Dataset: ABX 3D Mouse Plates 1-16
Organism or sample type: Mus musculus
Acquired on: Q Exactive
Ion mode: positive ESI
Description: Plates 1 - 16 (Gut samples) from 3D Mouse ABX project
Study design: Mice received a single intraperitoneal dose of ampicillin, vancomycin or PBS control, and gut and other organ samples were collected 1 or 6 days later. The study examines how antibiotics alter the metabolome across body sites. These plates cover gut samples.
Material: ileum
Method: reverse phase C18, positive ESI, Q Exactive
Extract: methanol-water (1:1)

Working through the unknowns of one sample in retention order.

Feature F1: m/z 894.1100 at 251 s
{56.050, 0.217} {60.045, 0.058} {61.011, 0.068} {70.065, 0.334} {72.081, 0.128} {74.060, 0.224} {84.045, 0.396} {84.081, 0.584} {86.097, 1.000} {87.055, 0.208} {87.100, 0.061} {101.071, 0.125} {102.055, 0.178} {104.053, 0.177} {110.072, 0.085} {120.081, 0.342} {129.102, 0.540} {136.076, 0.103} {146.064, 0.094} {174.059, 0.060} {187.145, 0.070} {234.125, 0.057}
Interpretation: Small ions: 136.076 C8H10NO+, 129.102 C6H13N2O+, 120.081 C8H10N+, 110.072 C5H8N3+, 102.055 C4H8NO2+, 101.071 C4H9N2O+, 87.055 C3H7N2O+, 86.097 C5H12N+, 84.081 C5H10N+, 84.045 C4H6NO+, 74.060 C3H8NO+, 72.081 C4H10N+, 70.065 C4H8N+, 60.045 C2H6NO+, 56.050 C3H6N+. No confident formula. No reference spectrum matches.

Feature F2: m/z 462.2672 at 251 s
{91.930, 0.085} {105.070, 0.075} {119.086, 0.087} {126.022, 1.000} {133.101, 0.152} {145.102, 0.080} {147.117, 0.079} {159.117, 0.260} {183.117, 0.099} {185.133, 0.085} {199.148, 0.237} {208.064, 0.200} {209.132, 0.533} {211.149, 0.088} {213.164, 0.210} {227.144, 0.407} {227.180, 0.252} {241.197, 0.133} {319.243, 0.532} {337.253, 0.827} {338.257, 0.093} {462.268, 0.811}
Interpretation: Tentative composition C26H40NO4S+. Confidence 0.64.
Assigned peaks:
105.070 C8H9+
119.086 C9H11+
126.022 C2H8NO3S+
133.101 C10H13+
145.102 C11H13+
147.117 C11H15+
159.117 C12H15+
183.117 C14H15+
185.133 C14H17+
199.148 C15H19+
208.064 C7H14NO4S+
209.132 C16H17+
211.149 C16H19+
213.164 C16H21+
227.144 C16H19O+
227.180 C17H23+
319.243 C24H31+
337.253 C24H33O+
462.268 C26H40NO4S+ (precursor)

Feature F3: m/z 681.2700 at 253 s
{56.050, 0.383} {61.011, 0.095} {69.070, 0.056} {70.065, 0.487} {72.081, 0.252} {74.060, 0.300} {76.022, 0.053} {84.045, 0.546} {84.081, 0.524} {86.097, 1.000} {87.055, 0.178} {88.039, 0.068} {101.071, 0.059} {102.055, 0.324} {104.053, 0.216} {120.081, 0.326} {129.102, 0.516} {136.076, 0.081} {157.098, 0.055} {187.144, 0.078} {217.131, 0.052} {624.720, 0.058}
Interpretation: Tentative composition C27H50N2NaO12S2+. Another ion of the same compound would help confirm this. Confidence 0.60.
Assigned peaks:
56.050 C3H6N+
61.011 C2H5S+
69.070 C5H9+
70.065 C4H8N+
72.081 C4H10N+
74.060 C3H8NO+
76.022 C2H6NS+
84.045 C4H6NO+
84.081 C5H10N+
86.097 C5H12N+
87.055 C3H7N2O+
88.039 C3H6NO2+
101.071 C4H9N2O+
102.055 C4H8NO2+
104.053 C4H10NS+
120.081 C8H10N+
129.102 C6H13N2O+
136.076 C8H10NO+
157.098 C7H13N2O2+
187.144 C9H19N2O2+
217.131 C11H18N2NaO+

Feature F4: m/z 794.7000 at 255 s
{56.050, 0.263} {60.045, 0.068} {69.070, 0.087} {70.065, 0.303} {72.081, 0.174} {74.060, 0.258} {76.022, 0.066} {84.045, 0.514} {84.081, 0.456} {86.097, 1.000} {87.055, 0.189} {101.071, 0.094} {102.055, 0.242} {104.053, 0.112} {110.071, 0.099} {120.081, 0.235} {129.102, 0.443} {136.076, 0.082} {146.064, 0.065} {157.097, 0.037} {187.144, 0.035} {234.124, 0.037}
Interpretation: Small ions: 136.076 C8H10NO+, 129.102 C6H13N2O+, 120.081 C8H10N+, 110.071 C5H8N3+, 102.055 C4H8NO2+, 101.071 C4H9N2O+, 87.055 C3H7N2O+, 86.097 C5H12N+, 84.081 C5H10N+, 84.045 C4H6NO+, 74.060 C3H8NO+, 72.081 C4H10N+, 70.065 C4H8N+, 69.070 C5H9+, 60.045 C2H6NO+, 56.050 C3H6N+. No confident formula. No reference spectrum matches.

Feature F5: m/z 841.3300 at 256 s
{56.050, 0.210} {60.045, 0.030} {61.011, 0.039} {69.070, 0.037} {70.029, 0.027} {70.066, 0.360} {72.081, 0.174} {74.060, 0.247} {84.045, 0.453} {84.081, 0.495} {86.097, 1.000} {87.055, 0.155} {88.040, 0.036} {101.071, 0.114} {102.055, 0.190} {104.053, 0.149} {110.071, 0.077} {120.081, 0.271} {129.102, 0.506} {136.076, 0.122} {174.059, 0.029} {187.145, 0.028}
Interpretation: Small ions: 136.076 C8H10NO+, 129.102 C6H13N2O+, 120.081 C8H10N+, 110.071 C5H8N3+, 102.055 C4H8NO2+, 101.071 C4H9N2O+, 87.055 C3H7N2O+, 86.097 C5H12N+, 84.081 C5H10N+, 84.045 C4H6NO+, 74.060 C3H8NO+, 72.081 C4H10N+, 70.066 C4H8N+, 56.050 C3H6N+. No confident formula. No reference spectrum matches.

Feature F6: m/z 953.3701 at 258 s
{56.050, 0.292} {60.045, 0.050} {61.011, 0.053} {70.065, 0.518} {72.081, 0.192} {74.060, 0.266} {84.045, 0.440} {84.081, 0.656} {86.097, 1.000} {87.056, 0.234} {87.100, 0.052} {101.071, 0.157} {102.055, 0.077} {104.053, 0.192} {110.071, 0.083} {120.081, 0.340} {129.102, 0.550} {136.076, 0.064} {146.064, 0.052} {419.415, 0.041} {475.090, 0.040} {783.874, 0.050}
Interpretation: Small ions: 136.076 C8H10NO+, 129.102 C6H13N2O+, 120.081 C8H10N+, 110.071 C5H8N3+, 102.055 C4H8NO2+, 101.071 C4H9N2O+, 87.056 C3H7N2O+, 86.097 C5H12N+, 84.081 C5H10N+, 84.045 C4H6NO+, 74.060 C3H8NO+, 72.081 C4H10N+, 70.065 C4H8N+, 56.050 C3H6N+. No confident formula. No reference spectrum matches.

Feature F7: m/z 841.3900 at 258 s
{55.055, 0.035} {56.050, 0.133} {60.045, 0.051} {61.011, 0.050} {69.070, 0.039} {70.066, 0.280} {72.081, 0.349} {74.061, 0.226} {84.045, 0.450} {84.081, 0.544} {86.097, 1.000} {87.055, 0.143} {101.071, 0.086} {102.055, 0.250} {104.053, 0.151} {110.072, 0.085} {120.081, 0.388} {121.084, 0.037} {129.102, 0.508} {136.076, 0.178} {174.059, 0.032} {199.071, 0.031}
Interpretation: Small ions: 136.076 C8H10NO+, 129.102 C6H13N2O+, 120.081 C8H10N+, 110.072 C5H8N3+, 102.055 C4H8NO2+, 101.071 C4H9N2O+, 87.055 C3H7N2O+, 86.097 C5H12N+, 84.081 C5H10N+, 84.045 C4H6NO+, 74.061 C3H8NO+, 72.081 C4H10N+, 70.066 C4H8N+, 60.045 C2H6NO+, 56.050 C3H6N+. No confident formula. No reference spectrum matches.

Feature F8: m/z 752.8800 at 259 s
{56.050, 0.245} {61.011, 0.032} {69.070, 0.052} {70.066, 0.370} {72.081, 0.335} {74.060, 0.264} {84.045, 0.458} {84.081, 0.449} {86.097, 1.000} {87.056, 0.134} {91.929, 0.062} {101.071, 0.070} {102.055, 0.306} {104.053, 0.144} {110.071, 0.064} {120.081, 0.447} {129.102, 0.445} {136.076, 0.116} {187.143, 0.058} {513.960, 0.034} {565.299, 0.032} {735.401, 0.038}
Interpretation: Small ions: 136.076 C8H10NO+, 129.102 C6H13N2O+, 120.081 C8H10N+, 110.071 C5H8N3+, 102.055 C4H8NO2+, 101.071 C4H9N2O+, 87.056 C3H7N2O+, 86.097 C5H12N+, 84.081 C5H10N+, 84.045 C4H6NO+, 74.060 C3H8NO+, 72.081 C4H10N+, 70.066 C4H8N+, 69.070 C5H9+, 56.050 C3H6N+. No confident formula. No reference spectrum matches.

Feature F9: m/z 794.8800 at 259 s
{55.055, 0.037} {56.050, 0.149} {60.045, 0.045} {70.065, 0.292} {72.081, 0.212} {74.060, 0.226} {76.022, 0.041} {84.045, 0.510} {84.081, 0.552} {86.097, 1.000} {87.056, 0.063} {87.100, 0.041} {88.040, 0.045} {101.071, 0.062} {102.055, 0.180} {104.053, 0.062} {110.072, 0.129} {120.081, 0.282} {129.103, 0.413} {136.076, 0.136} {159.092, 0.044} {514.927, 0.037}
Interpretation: Small ions: 136.076 C8H10NO+, 129.103 C6H13N2O+, 120.081 C8H10N+, 110.072 C5H8N3+, 102.055 C4H8NO2+, 101.071 C4H9N2O+, 87.056 C3H7N2O+, 86.097 C5H12N+, 84.081 C5H10N+, 84.045 C4H6NO+, 74.060 C3H8NO+, 72.081 C4H10N+, 70.065 C4H8N+, 56.050 C3H6N+. No confident formula. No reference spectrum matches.

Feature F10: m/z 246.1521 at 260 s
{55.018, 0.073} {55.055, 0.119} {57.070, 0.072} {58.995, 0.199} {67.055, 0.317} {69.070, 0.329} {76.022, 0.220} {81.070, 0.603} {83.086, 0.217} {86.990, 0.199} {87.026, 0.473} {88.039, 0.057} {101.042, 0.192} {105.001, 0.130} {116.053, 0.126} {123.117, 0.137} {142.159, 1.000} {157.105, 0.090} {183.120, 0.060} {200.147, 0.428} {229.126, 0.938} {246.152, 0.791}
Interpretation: Likely 2-octyl-1,3-thiazolidine-4-carboxylic acid, CCCCCCCCC1NC(C(=O)O)CS1 (C12H23NO2S, [M+H]+). Likely class: Carboxylic acids and derivatives. Confidence 0.70.
Assigned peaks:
55.018 C3H3O+
55.055 C4H7+
57.070 C4H9+ (*CCCC)
58.995 C2H3S+
67.055 C5H7+
69.070 C5H9+
76.022 C2H6NS+
81.070 C6H9+
83.086 C6H11+
86.990 C3H3OS+
87.026 C4H7S+
88.039 C3H6NO2+
101.042 C5H9S+
105.001 C3H5O2S+
116.053 C5H10NS+
123.117 C9H15+
142.159 C9H20N+
157.105 C9H17S+ (C3H7NO2 lost)
183.120 C11H19S+ (CH5NO2 lost)
200.147 C11H22NS+ (CH2O2 lost)
229.126 C12H21O2S+ (NH3 lost)
246.152 C12H24NO2S+ (precursor)
Structure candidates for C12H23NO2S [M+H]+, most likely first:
70% 2-octyl-1,3-thiazolidine-4-carboxylic acid, CCCCCCCCC1NC(C(=O)O)CS1
30% something else

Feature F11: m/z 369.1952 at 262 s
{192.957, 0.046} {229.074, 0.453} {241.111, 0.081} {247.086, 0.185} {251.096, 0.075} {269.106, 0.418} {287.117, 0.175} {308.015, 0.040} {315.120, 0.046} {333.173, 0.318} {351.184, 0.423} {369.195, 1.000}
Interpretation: Tentative composition C17H29N4O3S+. This scan alone may not settle the call.

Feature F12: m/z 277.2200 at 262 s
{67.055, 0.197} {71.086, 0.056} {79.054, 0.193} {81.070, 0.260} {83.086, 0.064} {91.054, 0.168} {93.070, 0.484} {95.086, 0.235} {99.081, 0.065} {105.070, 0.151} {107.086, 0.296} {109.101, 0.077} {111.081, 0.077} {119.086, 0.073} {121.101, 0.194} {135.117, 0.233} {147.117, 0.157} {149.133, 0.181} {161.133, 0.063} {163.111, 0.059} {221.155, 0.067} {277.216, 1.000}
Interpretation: Small ions: 71.086 C5H11+, 67.055 C5H7+. Ranked ion formulas (unconfirmed): C15H33O2S+ (90% of fragment height). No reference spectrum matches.

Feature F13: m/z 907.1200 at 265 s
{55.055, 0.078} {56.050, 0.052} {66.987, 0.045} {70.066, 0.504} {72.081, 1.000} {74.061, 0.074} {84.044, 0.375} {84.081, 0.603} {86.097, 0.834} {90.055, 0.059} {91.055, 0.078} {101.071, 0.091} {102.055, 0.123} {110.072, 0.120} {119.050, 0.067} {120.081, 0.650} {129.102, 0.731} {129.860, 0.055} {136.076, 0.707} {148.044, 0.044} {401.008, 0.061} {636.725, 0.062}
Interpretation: Small ions: 136.076 C8H10NO+, 129.102 C6H13N2O+, 120.081 C8H10N+, 110.072 C5H8N3+, 102.055 C4H8NO2+, 101.071 C4H9N2O+, 91.055 C7H7+, 90.055 C3H8NO2+, 86.097 C5H12N+, 84.081 C5H10N+, 84.044 C4H6NO+, 74.061 C3H8NO+, 72.081 C4H10N+, 70.066 C4H8N+, 56.050 C3H6N+, 55.055 C4H7+. No confident formula. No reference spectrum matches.

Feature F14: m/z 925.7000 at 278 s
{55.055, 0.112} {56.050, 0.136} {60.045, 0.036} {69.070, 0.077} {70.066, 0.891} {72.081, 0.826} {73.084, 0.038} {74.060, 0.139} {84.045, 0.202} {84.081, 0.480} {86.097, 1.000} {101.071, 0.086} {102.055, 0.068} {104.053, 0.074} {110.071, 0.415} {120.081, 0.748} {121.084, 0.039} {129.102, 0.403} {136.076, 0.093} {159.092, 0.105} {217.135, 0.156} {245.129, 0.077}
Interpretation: Small ions: 159.092 C10H11N2+, 136.076 C8H10NO+, 129.102 C6H13N2O+, 120.081 C8H10N+, 110.071 C5H8N3+, 102.055 C4H8NO2+, 101.071 C4H9N2O+, 86.097 C5H12N+, 84.081 C5H10N+, 84.045 C4H6NO+, 74.060 C3H8NO+, 72.081 C4H10N+, 70.066 C4H8N+, 69.070 C5H9+, 56.050 C3H6N+, 55.055 C4H7+. No confident formula. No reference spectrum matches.

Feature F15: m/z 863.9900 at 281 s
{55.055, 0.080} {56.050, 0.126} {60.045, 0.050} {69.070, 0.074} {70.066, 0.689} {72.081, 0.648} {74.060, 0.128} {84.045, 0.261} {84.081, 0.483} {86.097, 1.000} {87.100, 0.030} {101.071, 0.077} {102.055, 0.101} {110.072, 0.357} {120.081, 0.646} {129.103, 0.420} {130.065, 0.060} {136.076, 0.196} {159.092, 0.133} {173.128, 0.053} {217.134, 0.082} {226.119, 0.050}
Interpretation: Small ions: 173.128 C8H17N2O2+, 159.092 C10H11N2+, 136.076 C8H10NO+, 130.065 C9H8N+, 129.103 C6H13N2O+, 120.081 C8H10N+, 110.072 C5H8N3+, 102.055 C4H8NO2+, 101.071 C4H9N2O+, 86.097 C5H12N+, 84.081 C5H10N+, 84.045 C4H6NO+, 74.060 C3H8NO+, 72.081 C4H10N+, 70.066 C4H8N+, 69.070 C5H9+, 60.045 C2H6NO+, 56.050 C3H6N+, 55.055 C4H7+. No confident formula. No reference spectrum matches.

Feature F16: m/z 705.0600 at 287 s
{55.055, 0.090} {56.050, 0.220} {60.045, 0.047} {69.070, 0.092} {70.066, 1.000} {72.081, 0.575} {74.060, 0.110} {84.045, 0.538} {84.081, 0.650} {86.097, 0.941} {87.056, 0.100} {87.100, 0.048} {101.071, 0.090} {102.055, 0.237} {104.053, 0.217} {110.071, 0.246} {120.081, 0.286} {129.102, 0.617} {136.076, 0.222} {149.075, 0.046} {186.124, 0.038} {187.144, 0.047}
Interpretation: Small ions: 136.076 C8H10NO+, 129.102 C6H13N2O+, 120.081 C8H10N+, 110.071 C5H8N3+, 102.055 C4H8NO2+, 101.071 C4H9N2O+, 87.056 C3H7N2O+, 86.097 C5H12N+, 84.081 C5H10N+, 84.045 C4H6NO+, 74.060 C3H8NO+, 72.081 C4H10N+, 70.066 C4H8N+, 69.070 C5H9+, 56.050 C3H6N+, 55.055 C4H7+. No confident formula. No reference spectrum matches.

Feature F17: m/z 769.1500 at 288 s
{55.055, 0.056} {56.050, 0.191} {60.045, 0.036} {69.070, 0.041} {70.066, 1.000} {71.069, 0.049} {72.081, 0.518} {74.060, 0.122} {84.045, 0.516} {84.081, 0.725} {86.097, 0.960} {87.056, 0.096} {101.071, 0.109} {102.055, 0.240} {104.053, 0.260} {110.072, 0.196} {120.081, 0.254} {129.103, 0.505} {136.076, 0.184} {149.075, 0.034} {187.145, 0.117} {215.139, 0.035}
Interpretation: Small ions: 136.076 C8H10NO+, 129.103 C6H13N2O+, 120.081 C8H10N+, 110.072 C5H8N3+, 102.055 C4H8NO2+, 101.071 C4H9N2O+, 87.056 C3H7N2O+, 86.097 C5H12N+, 84.081 C5H10N+, 84.045 C4H6NO+, 74.060 C3H8NO+, 72.081 C4H10N+, 70.066 C4H8N+, 56.050 C3H6N+, 55.055 C4H7+. No confident formula. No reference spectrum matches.

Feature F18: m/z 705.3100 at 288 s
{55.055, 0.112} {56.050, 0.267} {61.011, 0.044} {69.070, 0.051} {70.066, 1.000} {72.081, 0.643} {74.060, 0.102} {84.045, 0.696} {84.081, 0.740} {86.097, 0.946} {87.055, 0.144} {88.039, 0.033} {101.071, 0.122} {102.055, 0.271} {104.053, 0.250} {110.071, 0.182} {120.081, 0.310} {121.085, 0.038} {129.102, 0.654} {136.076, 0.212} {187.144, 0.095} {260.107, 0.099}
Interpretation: Small ions: 136.076 C8H10NO+, 129.102 C6H13N2O+, 120.081 C8H10N+, 110.071 C5H8N3+, 102.055 C4H8NO2+, 101.071 C4H9N2O+, 87.055 C3H7N2O+, 86.097 C5H12N+, 84.081 C5H10N+, 84.045 C4H6NO+, 74.060 C3H8NO+, 72.081 C4H10N+, 70.066 C4H8N+, 69.070 C5H9+, 56.050 C3H6N+, 55.055 C4H7+. No confident formula. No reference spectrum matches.

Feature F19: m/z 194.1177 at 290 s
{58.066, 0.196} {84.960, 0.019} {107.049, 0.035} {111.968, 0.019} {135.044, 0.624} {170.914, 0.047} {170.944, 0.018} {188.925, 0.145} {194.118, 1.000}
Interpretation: [M]+ of C11H16NO2; a weak lead is (4-carboxyphenyl)methyl-trimethylazanium, C[N+](C)(C)Cc1ccc(C(=O)O)cc1 or something close to it. Confidence 0.51.
Assigned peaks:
58.066 C3H8N+
107.049 C7H7O+ (C4H9NO lost)
135.044 C8H7O2+ (C3H9N lost)
194.118 C11H16NO2+ (precursor)
Structure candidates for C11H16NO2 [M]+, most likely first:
39% (4-carboxyphenyl)methyl-trimethylazanium, C[N+](C)(C)Cc1ccc(C(=O)O)cc1
3% (3-carboxyphenyl)methyl-trimethylazanium, C[N+](C)(C)Cc1cccc(C(=O)O)c1
58% something else

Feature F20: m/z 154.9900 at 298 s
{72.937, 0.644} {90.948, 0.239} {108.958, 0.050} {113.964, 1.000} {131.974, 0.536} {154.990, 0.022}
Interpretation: Reads as inorganic or metal-containing ion. Confidence 0.80.

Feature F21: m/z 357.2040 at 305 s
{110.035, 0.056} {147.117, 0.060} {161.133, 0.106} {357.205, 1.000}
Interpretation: Tentative composition C20H30NaO4+. Confidence 0.81.
Assigned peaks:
147.117 C11H15+
161.133 C12H17+
357.205 C20H30NaO4+ (precursor)

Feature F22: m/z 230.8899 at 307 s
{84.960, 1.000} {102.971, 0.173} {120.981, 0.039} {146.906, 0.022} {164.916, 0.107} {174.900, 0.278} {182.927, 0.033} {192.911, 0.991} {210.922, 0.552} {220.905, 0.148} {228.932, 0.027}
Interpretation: Reads as inorganic or metal-containing ion. Confidence 0.80.
